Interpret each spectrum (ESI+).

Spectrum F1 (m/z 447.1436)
107.0497; 10000 = C7H7O+,
257.0595; 4541 = C10H13N2O4S+ (C8H14O5 lost),
323.0918; 3655 = C11H19N2O7S+ (C7H8O2 lost),
189.0329; 1660 = C6H9N2O3S+,
305.0802; 1482,
447.1435; 1466 = C18H27N2O9S+ precursor,
411.1230; 1351 = C18H23N2O7S+ (2 H2O lost),
100.0221; 1263 = C4H6NS+,
429.1325; 1246,
149.0238; 1183 = C8H5O3+,
108.0528; 612,
179.0488; 609 = C5H11N2O3S+,
324.0936; 605,
258.0615; 599,
162.0222; 527 = C5H8NO3S+,
269.0591; 504,
96.0448; 485 = C5H6NO+,
142.0317; 390,
154.0504; 373,
116.0167; 358,
121.9077; 286,
295.8836; 269,
414.2167; 269,
140.0166; 248,
97.0915; 221
-> Likely formula C18H26N2O9S ([M+H]+, ion C18H27N2O9S+). (p = 0.80). Retention 211 s.

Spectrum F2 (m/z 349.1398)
349.1404; 10000 = C17H21N2O6+ precursor,
107.0498; 6211 = C7H7O+,
188.0708; 4971 = C11H10NO2+ (C6H11NO4 lost),
229.0985; 4026 = C13H13N2O2+ (C4H8O4 lost),
146.0607; 3928 = C9H8NO+,
138.0223; 3484,
156.0812; 2913 = C11H10N+ (C6H11NO6 lost),
130.0654; 2074 = C9H8N+,
332.1129; 2061,
144.0808; 1669 = C10H10N+,
331.1293; 1028 = C17H19N2O5+ (H2O lost),
168.0807; 985 = C12H10N+ (C5H11NO6 lost),
132.0810; 959 = C9H10N+,
85.0289; 920 = C4H5O2+,
120.9956; 920,
70.0660; 826 = C4H8N+,
202.0861; 798,
244.0645; 735,
170.0601; 670 = C11H8NO+ (C6H13NO5 lost),
258.1117; 634 = C12H18O6+•,
218.0677; 593 = C8H12NO6+ (C9H9N lost),
230.0809; 583,
118.0656; 574 = C8H8N+,
276.1251; 571 = C15H18NO4+ (C2H3NO2 lost),
84.0811; 502 = C5H10N+,
198.0945; 479,
97.0291; 474 = C5H5O2+,
333.1157; 460
-> Likely formula C17H20N2O6 ([M+H]+, ion C17H21N2O6+). (p = 0.78). Retention 208 s.

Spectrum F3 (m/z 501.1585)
501.1583; 10000 = C20H30NaO13+ precursor,
321.0956; 2042 = C14H18NaO7+ (C6H12O6 lost),
339.1065; 1283 = C14H20NaO8+ (C6H10O5 lost),
203.0529; 416 = C6H12NaO6+,
107.0495; 293 = C7H7O+,
447.4044; 278,
313.9704; 266,
320.0520; 264,
277.2322; 258,
273.8053; 252,
305.9434; 240,
77.9832; 209
-> Tentative composition C20H30NaO13+. (p = 0.88). Retention 208 s.
Candidates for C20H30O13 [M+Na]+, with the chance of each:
- CCC(=O)OC1CC2(O)C(C(=O)OC)=COC(OC3OC(CO)C(O)C(O)C3O)C2C1(C)O 0.11
- Scroside D, OCC1OC(OC2C(O)C(CO)OC(OCCc3ccc(O)c(O)c3)C2O)C(O)C(O)C1O 0.03
- not listed 0.86

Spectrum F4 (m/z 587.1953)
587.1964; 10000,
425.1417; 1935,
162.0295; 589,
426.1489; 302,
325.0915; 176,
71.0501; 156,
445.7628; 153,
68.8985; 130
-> Tentative composition C24H36NaO15+. Retention 207 s.

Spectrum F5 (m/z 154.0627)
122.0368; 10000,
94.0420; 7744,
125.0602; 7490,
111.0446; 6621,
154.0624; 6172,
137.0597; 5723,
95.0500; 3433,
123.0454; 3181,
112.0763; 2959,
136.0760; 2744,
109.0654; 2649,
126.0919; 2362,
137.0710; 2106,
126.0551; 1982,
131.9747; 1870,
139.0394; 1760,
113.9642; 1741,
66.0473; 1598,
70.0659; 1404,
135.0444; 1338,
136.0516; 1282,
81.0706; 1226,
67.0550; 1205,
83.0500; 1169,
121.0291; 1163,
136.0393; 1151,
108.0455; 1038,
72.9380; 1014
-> Precursor loses H2O to 136.0516, CH4O to 122.0368, C2H4O2 to 94.0420. Ranked ion formulas (unconfirmed): C4H13NO3P+ (score 0.70, explains 49%). Retention 210 s.

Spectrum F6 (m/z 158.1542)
158.1543; 10000 = C9H20NO+ precursor,
140.1073; 9463,
84.0815; 3733 = C5H10N+ (C4H10O lost),
140.1436; 3367 = C9H18N+ (H2O lost),
70.0659; 2881 = C4H8N+ (C5H12O lost),
88.0764; 1927 = C4H10NO+ (C5H10 lost),
112.1126; 1877 = C7H14N+ (C2H6O lost),
72.0452; 1689 = C3H6NO+ (C6H14 lost),
112.0764; 1625,
141.1108; 1431,
98.0970; 905 = C6H12N+ (C3H8O lost),
71.0499; 889 = C4H7O+ (C5H13N lost),
72.0816; 861 = C4H10N+ (C5H10O lost),
55.9353; 828,
98.0607; 812,
71.0863; 805 = C5H11+ (C4H9NO lost),
102.0921; 781 = C5H12NO+ (C4H8 lost),
140.0711; 753,
116.0709; 704,
57.0343; 693 = C3H5O+ (C6H15N lost),
146.9615; 688,
114.0553; 654,
141.0184; 633,
99.0446; 614,
82.0660; 532 = C5H8N+ (C4H12O lost),
95.0862; 527 = C7H11+ (C2H9NO lost),
100.0764; 507 = C5H10NO+ (C4H10 lost),
128.9513; 472
-> Likely formula C9H19NO ([M+H]+, ion C9H20NO+). (p = 0.94). Retention 210 s.

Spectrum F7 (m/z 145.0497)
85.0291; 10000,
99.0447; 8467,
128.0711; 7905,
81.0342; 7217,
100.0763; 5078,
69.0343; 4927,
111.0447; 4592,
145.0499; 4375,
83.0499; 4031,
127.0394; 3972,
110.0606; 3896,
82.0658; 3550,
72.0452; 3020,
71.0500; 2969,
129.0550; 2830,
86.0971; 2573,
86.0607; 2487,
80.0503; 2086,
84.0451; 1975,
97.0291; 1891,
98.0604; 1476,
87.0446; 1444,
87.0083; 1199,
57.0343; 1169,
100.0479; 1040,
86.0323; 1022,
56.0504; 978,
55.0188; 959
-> Precursor loses H2O to 127.0394, CH2O2 to 99.0447, C2H4O2 to 85.0291, CH2O2 + H2O to 81.0342. Small ions: 129.0550 C6H9O3+, 127.0394 C6H7O3+, 111.0447 C6H7O2+, 110.0606 C6H8NO+, 99.0447 C5H7O2+, 97.0291 C5H5O2+, 87.0446 C4H7O2+, 87.0083 C3H3O3+, 85.0291 C4H5O2+, 84.0451 C4H6NO+, 83.0499 C5H7O+, 82.0658 C5H8N+, 81.0342 C5H5O+, 80.0503 C5H6N+. Often a marker: 84.0451 (glutamate or glutamine fragment); isomers are possible. Retention 209 s.

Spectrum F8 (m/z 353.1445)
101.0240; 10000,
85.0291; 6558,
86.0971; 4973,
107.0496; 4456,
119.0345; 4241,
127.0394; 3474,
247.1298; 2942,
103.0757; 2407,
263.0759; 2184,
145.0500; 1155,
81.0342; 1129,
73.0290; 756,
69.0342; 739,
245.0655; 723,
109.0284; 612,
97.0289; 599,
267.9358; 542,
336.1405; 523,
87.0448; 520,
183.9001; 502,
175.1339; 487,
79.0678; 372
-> Small ions: 145.0500 C6H9O4+, 127.0394 C6H7O3+, 119.0345 C4H7O4+, 109.0284 C6H5O2+, 107.0496 C7H7O+, 103.0757 C5H11O2+, 101.0240 C4H5O3+, 97.0289 C5H5O2+, 87.0448 C4H7O2+, 86.0971 C5H12N+, 85.0291 C4H5O2+, 81.0342 C5H5O+, 73.0290 C3H5O2+, 69.0342 C4H5O+. Often a marker: 86.0971 (leucine or isoleucine immonium); isomers are possible. Retention 207 s.

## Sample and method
Sample origin: Cyrtopodium glutiniferum
Instrument: Q Exactive Plus
Preparation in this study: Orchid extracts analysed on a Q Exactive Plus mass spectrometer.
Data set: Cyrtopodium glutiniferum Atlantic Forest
